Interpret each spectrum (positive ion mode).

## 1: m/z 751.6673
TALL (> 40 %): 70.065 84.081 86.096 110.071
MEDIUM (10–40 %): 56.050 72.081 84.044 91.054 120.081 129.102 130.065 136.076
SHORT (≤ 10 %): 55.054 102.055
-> Fragments with one fitting formula: 136.076 C8H10NO+, 130.065 C9H8N+, 129.102 C6H13N2O+, 120.081 C8H10N+, 110.071 C5H8N3+, 102.055 C4H8NO2+, 91.054 C7H7+, 86.096 C5H12N+, 84.081 C5H10N+, 84.044 C4H6NO+, 72.081 C4H10N+, 70.065 C4H8N+, 56.050 C3H6N+, 55.054 C4H7+. Commonly read as 120.081 (phenylalanine immonium), 110.071 (histidine immonium), 84.081 (lysine or pipecolate immonium), though other structures fit. Ranked ion formulas (unconfirmed): C44H87N4O5+ (score 0.09, explains 100%). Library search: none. Observed at 5.8 min.

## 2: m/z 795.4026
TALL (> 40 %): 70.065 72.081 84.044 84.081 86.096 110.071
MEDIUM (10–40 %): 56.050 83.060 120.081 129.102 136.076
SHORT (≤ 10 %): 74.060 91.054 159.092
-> Fragments with one fitting formula: 159.092 C10H11N2+, 136.076 C8H10NO+, 129.102 C6H13N2O+, 120.081 C8H10N+, 110.071 C5H8N3+, 91.054 C7H7+, 86.096 C5H12N+, 84.081 C5H10N+, 84.044 C4H6NO+, 83.060 C4H7N2+, 74.060 C3H8NO+, 72.081 C4H10N+, 70.065 C4H8N+, 56.050 C3H6N+. Commonly read as 136.076 (tyrosine immonium), 120.081 (phenylalanine immonium), 110.071 (histidine immonium), though other structures fit. Formula: undetermined. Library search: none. Observed at 5.9 min.

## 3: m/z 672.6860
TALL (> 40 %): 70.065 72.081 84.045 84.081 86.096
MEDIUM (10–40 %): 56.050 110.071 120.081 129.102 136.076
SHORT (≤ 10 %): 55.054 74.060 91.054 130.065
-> Fragments with one fitting formula: 136.076 C8H10NO+, 130.065 C9H8N+, 129.102 C6H13N2O+, 120.081 C8H10N+, 110.071 C5H8N3+, 91.054 C7H7+, 86.096 C5H12N+, 84.081 C5H10N+, 84.045 C4H6NO+, 74.060 C3H8NO+, 72.081 C4H10N+, 70.065 C4H8N+, 56.050 C3H6N+, 55.054 C4H7+. Commonly read as 136.076 (tyrosine immonium), 120.081 (phenylalanine immonium), 110.071 (histidine immonium), though other structures fit. Formula: undetermined. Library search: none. Observed at 6.0 min.

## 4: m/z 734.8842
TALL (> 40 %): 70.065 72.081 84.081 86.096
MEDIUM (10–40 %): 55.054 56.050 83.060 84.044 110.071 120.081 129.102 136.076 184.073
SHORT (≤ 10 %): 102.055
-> Fragments with one fitting formula: 136.076 C8H10NO+, 129.102 C6H13N2O+, 120.081 C8H10N+, 110.071 C5H8N3+, 102.055 C4H8NO2+, 86.096 C5H12N+, 84.081 C5H10N+, 84.044 C4H6NO+, 83.060 C4H7N2+, 72.081 C4H10N+, 70.065 C4H8N+, 56.050 C3H6N+, 55.054 C4H7+. Commonly read as 136.076 (tyrosine immonium), 120.081 (phenylalanine immonium), 110.071 (histidine immonium), though other structures fit. Formula: undetermined. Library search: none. Observed at 6.1 min.

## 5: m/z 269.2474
TALL (> 40 %): 55.055 [C4H7+] 57.070 [C4H9+] 67.054 [C5H7+] 69.070 [C5H9+] 79.054 [C6H7+] 81.070 [C6H9+] 83.086 [C6H11+] 93.070 [C7H9+] 95.086 [C7H11+] 121.101 [C9H13+] 217.892 219.211 [C16H27+] 245.887 251.201
-> C17H33O2+; most likely C17H32O2 as [M+H]+. No structure assigned. Observed at 6.4 min.

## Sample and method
Species: Mus musculus
Acquired on: Q Exactive
Preparation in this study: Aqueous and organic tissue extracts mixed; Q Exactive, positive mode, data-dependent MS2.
Material: oesophagus tissue
Method: Q Exactive, positive mode, ddMS2
Extract: aqueous and organic extracts mixed
Title: Mice GIMap Oesophagus Positive
Repository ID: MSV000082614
